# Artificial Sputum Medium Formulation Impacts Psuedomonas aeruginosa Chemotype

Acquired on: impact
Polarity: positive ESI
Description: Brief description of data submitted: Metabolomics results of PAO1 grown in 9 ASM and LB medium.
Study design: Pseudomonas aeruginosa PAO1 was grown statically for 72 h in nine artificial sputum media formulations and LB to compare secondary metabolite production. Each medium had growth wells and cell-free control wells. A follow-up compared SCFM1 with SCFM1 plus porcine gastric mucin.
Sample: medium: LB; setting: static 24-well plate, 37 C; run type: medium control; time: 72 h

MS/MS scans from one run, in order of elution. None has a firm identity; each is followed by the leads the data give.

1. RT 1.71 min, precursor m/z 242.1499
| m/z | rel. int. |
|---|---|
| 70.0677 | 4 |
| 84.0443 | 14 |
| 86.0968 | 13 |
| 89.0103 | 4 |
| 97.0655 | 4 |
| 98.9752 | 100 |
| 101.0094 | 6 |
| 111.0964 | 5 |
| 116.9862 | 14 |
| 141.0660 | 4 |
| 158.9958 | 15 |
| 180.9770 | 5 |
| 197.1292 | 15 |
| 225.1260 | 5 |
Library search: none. Formula: undetermined. Losses from the precursor: CH3NO to 197.1292. Low-mass fragments fit 86.0968 C5H12N+, 84.0443 C4H6NO+.

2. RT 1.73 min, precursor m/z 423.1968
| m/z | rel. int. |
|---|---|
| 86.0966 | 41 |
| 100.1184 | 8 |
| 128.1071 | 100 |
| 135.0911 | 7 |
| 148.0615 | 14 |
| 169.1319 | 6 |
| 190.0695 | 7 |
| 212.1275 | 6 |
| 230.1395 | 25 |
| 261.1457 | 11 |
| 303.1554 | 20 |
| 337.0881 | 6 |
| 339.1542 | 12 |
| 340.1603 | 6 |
Fragments: 128.1071 C7H14NO+, 86.0966 C5H12N+. Tentatively N-Fructosyl isoleucylglutamate, CCC(C)C(NCC1(O)OCC(O)C(O)C1O)C(=O)NC(CCC(=O)O)C(=O)O or a related isomer (C17H30N2O10, [M+H]+).
Ranked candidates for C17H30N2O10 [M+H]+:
- N-Fructosyl isoleucylglutamate, CCC(C)C(NCC1(O)OCC(O)C(O)C1O)C(=O)NC(CCC(=O)O)C(=O)O: 0.22
- none of these: 0.78

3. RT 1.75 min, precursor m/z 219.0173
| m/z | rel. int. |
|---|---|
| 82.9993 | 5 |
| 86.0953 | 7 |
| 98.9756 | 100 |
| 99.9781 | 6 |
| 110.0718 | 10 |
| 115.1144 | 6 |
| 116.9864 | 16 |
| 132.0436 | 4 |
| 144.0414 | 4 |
Likely inorganic or metal-containing ion.

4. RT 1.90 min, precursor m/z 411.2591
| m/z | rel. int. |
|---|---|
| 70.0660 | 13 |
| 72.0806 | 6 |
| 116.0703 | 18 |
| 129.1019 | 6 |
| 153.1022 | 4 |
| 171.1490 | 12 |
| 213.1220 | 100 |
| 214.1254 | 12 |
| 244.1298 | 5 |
[M+H]+ of C20H34N4O5; probably CC(C)C(N)C(=O)NC(C(=O)N1CCCC1C(=O)N1CCCC1C(=O)O)C(C)C or a near isomer. Likely class: Polypeptides.
Ranked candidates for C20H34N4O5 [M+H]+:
- CC(C)C(N)C(=O)NC(C(=O)N1CCCC1C(=O)N1CCCC1C(=O)O)C(C)C: 0.73
- none of these: 0.27

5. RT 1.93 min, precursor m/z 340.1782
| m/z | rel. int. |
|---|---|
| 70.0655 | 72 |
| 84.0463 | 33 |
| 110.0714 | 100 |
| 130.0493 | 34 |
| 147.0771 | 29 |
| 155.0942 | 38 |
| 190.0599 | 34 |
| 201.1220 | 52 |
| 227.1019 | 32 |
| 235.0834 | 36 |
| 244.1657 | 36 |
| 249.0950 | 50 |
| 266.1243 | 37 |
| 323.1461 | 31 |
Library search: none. Formula: undetermined. Low-mass fragments fit 130.0493 C5H8NO3+, 70.0655 C4H8N+.

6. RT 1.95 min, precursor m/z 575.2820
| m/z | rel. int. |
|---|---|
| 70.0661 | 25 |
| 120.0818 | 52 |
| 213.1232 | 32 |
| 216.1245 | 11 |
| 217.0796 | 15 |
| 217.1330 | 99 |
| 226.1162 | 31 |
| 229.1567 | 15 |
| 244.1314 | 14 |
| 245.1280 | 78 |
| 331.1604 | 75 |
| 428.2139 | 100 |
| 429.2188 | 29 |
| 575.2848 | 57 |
Assigned ions: 331.1604 C13H23N4O6+, 245.1280 C14H17N2O2+, 217.1330 C13H17N2O+, 213.1232 C10H17N2O3+, 120.0818 C8H10N+, 70.0661 C4H8N+. [M+H]+ of C27H38N6O8; probably NC(=O)CCC(NC(=O)C1CCCN1C(=O)C1CCCN1C(=O)C(N)Cc1ccccc1)C(=O)NC(CO)C(=O)O or a near isomer. Likely class: Polypeptides.
Ranked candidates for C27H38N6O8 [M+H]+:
- NC(=O)CCC(NC(=O)C1CCCN1C(=O)C1CCCN1C(=O)C(N)Cc1ccccc1)C(=O)NC(CO)C(=O)O: 0.75
- none of these: 0.25

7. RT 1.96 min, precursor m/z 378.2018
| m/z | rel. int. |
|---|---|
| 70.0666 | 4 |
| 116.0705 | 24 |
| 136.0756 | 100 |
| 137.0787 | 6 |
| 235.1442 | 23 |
[M+H]+ of C19H27N3O5; probably Tyr-Val-Pro, CC(C)C(NC(=O)C(N)Cc1ccc(O)cc1)C(=O)N1CCCC1C(=O)O or a near isomer. Likely class: Carboxylic acids and derivatives.
Ranked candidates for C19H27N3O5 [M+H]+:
- Tyr-Val-Pro, CC(C)C(NC(=O)C(N)Cc1ccc(O)cc1)C(=O)N1CCCC1C(=O)O: 0.77
- none of these: 0.23

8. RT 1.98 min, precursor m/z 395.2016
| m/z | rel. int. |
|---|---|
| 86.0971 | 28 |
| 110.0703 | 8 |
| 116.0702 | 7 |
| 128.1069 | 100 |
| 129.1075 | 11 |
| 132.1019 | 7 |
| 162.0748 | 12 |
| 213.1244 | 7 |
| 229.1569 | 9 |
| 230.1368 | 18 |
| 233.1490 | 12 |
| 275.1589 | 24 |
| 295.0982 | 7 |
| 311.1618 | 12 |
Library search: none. Formula: undetermined. Losses from the precursor: C6H10O5 to 233.1490. Low-mass fragments fit 116.0702 C5H10NO2+, 86.0971 C5H12N+.

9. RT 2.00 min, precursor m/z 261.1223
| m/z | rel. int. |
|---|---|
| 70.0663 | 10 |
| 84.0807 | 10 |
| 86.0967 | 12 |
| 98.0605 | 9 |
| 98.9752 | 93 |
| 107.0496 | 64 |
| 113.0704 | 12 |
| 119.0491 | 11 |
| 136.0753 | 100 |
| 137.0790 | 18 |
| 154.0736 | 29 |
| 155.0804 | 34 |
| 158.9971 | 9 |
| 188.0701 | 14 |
Fragment formulas: 188.0701 C11H10NO2+, 155.0804 C7H11N2O2+, 136.0753 C8H10NO+, 107.0496 C7H7O+. [M+H]+ of C14H16N2O3; probably cyclo(tyrosyl-prolyl), O=C1NC(Cc2ccc(O)cc2)C(=O)N2CCCC12 or a near isomer. Likely class: Carboxylic acids and derivatives.
Ranked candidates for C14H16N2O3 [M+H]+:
- cyclo(tyrosyl-prolyl), O=C1NC(Cc2ccc(O)cc2)C(=O)N2CCCC12: 0.84
- O=C1NC2CCCN(C2=O)C1Cc1ccc(O)cc1: 0.05
- none of these: 0.11

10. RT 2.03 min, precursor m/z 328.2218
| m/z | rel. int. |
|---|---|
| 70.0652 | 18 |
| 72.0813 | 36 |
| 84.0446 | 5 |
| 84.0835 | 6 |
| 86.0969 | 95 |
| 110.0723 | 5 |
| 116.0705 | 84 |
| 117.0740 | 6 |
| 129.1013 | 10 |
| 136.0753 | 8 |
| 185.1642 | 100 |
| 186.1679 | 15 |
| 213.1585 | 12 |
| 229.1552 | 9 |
Fragments: 185.1642 C10H21N2O+, 116.0705 C5H10NO2+, 86.0969 C5H12N+. Tentatively Leu-Val-Pro, CC(C)CC(N)C(=O)NC(C(=O)N1CCCC1C(=O)O)C(C)C or a related isomer (C16H29N3O4, [M+H]+). Likely class: Carboxylic acids and derivatives.
Ranked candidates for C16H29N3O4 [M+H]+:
- Ile-Val-Pro, CCC(C)C(N)C(=O)NC(C(=O)N1CCCC1C(=O)O)C(C)C: 0.10
- Val-Ile-Pro, CCC(C)C(NC(=O)C(N)C(C)C)C(=O)N1CCCC1C(=O)O: 0.08
- Leu-Val-Pro, CC(C)CC(N)C(=O)NC(C(=O)N1CCCC1C(=O)O)C(C)C: 0.06
- Val-Leu-Pro, CC(C)CC(NC(=O)C(N)C(C)C)C(=O)N1CCCC1C(=O)O: 0.04
- none of these: 0.72

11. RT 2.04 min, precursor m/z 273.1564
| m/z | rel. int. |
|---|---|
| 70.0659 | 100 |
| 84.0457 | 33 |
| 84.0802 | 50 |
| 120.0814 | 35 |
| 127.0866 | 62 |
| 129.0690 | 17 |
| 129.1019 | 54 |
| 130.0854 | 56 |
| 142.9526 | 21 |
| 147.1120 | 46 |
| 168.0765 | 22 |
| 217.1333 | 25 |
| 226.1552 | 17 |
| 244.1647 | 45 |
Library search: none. Formula: undetermined. Low-mass fragments fit 147.1120 C6H15N2O2+, 84.0802 C5H10N+, 70.0659 C4H8N+.

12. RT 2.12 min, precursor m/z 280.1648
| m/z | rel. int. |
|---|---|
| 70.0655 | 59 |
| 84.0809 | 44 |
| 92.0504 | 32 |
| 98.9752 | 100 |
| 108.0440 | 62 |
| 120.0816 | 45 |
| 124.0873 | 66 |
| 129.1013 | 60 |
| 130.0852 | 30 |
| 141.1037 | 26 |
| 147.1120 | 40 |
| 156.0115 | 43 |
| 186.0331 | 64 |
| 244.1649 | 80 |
Best ion formula, uncertain: C14H22N3O3+.
Ranked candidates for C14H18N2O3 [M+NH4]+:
- Prolylyphenylalanine, O=C(O)C(Cc1ccccc1)NC(=O)C1CCCN1: 0.10
- none of these: 0.90

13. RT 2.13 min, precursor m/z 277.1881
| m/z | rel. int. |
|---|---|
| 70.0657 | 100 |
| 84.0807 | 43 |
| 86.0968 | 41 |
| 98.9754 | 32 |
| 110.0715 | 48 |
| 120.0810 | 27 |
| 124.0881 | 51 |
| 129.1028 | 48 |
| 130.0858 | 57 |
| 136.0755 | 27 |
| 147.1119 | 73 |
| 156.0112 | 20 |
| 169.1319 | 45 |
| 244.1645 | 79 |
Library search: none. Formula: undetermined. Low-mass fragments fit 147.1119 C6H15N2O2+, 129.1028 C6H13N2O+, 70.0657 C4H8N+.

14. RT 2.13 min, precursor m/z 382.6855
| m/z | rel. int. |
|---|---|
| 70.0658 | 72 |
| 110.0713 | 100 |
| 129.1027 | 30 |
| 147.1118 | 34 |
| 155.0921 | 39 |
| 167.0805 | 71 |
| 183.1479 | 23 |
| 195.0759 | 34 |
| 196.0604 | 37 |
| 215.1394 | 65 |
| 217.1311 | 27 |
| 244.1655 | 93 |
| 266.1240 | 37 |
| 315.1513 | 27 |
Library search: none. Formula: undetermined. Low-mass fragments fit 147.1118 C6H15N2O2+, 129.1027 C6H13N2O+, 70.0658 C4H8N+.

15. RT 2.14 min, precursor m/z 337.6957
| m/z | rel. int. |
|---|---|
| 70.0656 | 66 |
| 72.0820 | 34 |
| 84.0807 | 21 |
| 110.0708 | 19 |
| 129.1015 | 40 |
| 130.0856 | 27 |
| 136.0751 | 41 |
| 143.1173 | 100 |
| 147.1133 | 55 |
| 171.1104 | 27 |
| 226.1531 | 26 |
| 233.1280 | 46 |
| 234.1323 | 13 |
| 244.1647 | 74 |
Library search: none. Formula: undetermined. Low-mass fragments fit 84.0807 C5H10N+, 70.0656 C4H8N+.

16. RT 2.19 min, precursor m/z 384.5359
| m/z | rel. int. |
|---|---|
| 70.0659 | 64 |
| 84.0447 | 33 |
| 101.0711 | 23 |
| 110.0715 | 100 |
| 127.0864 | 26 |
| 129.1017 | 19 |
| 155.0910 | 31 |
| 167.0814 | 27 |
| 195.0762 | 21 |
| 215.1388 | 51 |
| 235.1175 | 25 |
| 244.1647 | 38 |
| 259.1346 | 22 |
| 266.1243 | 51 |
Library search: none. Formula: undetermined. Low-mass fragments fit 101.0711 C4H9N2O+, 84.0447 C4H6NO+, 70.0659 C4H8N+.

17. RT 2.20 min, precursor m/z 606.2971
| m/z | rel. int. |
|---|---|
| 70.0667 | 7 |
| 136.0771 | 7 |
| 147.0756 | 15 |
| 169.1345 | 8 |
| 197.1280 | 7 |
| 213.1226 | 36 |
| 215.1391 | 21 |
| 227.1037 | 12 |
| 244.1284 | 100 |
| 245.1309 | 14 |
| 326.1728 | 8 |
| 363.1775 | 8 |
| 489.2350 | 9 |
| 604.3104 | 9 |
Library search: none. Formula: undetermined. Low-mass fragments fit 169.1345 C9H17N2O+, 147.0756 C5H11N2O3+.

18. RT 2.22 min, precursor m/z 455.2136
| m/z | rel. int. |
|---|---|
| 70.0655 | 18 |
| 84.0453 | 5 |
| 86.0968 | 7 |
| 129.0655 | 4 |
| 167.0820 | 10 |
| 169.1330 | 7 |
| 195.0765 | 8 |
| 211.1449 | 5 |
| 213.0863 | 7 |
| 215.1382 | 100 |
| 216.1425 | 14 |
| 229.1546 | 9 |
Peaks explained: 215.1382 C10H19N2O3+, 70.0655 C4H8N+. C20H31N4O8+; most likely C20H30N4O8 as [M+H]+. No structure assigned.
Ranked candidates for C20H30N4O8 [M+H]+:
- CC(C)C(NC(=O)C1CCCN1C(=O)C(CCC(=O)O)NC(=O)C1CCC(=O)N1)C(=O)O (in silico): 0.20
- none of these: 0.80

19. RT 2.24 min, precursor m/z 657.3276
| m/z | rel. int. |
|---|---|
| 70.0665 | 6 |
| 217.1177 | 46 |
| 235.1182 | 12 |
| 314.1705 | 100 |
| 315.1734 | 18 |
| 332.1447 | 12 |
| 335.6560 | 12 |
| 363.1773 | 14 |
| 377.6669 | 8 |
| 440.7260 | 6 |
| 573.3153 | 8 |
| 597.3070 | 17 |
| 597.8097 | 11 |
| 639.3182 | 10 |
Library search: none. Formula candidates: C40H46N2NaO5+, score 0.42. Losses from the precursor: H2O to 639.3182, C2H4O2 to 597.3070.

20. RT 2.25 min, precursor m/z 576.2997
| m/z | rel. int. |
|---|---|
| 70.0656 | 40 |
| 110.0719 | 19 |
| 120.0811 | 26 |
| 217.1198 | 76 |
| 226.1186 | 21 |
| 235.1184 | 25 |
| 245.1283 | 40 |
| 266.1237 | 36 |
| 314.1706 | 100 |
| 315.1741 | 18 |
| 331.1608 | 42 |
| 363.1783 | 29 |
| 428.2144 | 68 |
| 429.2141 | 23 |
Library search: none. Formula: undetermined. Low-mass fragments fit 120.0811 C8H10N+, 70.0656 C4H8N+.

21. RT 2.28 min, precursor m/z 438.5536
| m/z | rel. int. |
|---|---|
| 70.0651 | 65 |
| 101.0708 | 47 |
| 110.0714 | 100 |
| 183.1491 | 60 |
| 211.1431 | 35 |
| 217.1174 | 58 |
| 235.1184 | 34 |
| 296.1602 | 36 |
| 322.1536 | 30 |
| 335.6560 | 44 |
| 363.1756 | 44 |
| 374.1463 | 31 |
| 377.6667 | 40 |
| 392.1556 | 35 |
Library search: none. Formula: undetermined. Low-mass fragments fit 101.0708 C4H9N2O+, 70.0651 C4H8N+.

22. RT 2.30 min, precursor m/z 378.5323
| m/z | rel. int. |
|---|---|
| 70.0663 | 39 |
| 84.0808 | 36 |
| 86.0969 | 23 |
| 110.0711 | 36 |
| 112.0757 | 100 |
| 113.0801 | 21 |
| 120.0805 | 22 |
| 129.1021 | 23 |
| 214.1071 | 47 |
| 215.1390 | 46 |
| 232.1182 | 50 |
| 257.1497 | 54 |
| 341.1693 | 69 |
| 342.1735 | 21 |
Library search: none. Formula: undetermined. Low-mass fragments fit 86.0969 C5H12N+, 84.0808 C5H10N+, 70.0663 C4H8N+.

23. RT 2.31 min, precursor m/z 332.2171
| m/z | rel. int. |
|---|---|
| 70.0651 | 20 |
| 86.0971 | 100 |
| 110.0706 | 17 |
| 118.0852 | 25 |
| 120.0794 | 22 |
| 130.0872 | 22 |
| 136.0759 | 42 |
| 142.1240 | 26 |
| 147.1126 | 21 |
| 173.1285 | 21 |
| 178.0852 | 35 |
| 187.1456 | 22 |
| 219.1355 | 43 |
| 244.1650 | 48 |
Fragment formulas: 244.1650 C11H22N3O3+, 178.0852 C10H12NO2+, 136.0759 C8H10NO+, 130.0872 C6H12NO2+, 118.0852 C5H12NO2+, 86.0971 C5H12N+. Best ion formula, uncertain: C15H30N3O5+.
Ranked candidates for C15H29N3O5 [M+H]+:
- Leu-Thr-Val, CC(C)CC(N)C(=O)NC(C(=O)NC(C(=O)O)C(C)C)C(C)O: 0.08
- Ile-Ser-Ile, CCC(C)C(N)C(=O)NC(CO)C(=O)NC(C(=O)O)C(C)CC: 0.08
- Ile-Thr-Val, CCC(C)C(N)C(=O)NC(C(=O)NC(C(=O)O)C(C)C)C(C)O: 0.04
- Leu-Ser-Leu, CC(C)CC(N)C(=O)NC(CO)C(=O)NC(CC(C)C)C(=O)O: 0.03
- none of these: 0.77

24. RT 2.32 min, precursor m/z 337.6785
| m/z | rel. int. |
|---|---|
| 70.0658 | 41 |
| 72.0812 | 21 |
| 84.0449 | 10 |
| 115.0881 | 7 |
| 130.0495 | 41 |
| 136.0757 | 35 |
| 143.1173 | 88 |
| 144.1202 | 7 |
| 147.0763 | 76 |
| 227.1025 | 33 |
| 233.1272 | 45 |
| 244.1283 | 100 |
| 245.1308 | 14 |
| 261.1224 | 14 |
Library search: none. Formula: undetermined. Low-mass fragments fit 130.0495 C5H8NO3+, 72.0812 C4H10N+, 70.0658 C4H8N+.

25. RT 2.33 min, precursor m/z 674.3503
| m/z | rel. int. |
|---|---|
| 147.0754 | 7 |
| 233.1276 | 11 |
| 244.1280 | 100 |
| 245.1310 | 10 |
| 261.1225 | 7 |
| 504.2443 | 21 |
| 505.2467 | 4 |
Tentatively CC(N)C(=O)NC(C(=O)N1CCCC1C(=O)NC(Cc1ccc(O)cc1)C(=O)N1CCCC1C(=O)NC(CCC(N)=O)C(=O)O)C(C)C or a related isomer (C32H47N7O9, [M+H]+).
Ranked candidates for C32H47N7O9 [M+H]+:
- CC(N)C(=O)NC(C(=O)N1CCCC1C(=O)NC(Cc1ccc(O)cc1)C(=O)N1CCCC1C(=O)NC(CCC(N)=O)C(=O)O)C(C)C: 0.51
- none of these: 0.49

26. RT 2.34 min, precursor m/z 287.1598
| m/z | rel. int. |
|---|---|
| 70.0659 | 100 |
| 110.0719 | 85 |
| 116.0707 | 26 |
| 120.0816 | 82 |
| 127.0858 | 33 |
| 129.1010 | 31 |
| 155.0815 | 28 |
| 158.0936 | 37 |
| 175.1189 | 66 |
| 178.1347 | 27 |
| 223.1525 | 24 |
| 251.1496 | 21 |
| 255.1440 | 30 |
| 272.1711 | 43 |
Best ion formula, uncertain: C13H23N2O5+. The call may need more than this one scan.

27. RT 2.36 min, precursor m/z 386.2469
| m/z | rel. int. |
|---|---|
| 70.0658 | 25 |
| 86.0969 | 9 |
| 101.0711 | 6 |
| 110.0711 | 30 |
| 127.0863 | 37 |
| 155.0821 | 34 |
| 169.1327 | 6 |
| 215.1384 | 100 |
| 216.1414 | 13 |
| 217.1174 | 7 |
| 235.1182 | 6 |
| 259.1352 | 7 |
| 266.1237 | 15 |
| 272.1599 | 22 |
C18H33N4O5+; most likely C18H32N4O5 as [M+H]+. No structure assigned. Likely class: Polypeptides. The selected precursor is its M+1 isotope peak.

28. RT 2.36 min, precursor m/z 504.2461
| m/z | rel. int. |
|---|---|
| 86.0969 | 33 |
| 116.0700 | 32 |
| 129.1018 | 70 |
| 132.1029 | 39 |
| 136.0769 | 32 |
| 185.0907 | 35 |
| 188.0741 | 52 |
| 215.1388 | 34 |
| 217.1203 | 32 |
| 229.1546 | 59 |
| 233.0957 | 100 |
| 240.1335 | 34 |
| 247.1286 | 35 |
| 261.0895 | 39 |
Best ion formula, uncertain: C24H34N5O7+. The call may need more than this one scan.
Ranked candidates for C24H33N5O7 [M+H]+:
- NC(=O)CCC(NC(=O)C1CCCN1C(=O)C(Cc1ccc(O)cc1)NC(=O)C1CCCN1)C(=O)O (in silico): 0.10
- none of these: 0.90

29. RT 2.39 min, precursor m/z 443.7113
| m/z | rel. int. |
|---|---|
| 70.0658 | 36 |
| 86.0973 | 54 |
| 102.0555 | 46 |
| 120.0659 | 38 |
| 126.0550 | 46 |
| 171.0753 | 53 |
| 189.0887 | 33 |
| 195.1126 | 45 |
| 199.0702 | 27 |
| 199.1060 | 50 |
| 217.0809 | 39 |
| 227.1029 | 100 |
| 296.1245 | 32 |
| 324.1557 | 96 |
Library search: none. Formula: undetermined. Low-mass fragments fit 102.0555 C4H8NO2+, 86.0973 C5H12N+, 70.0658 C4H8N+.
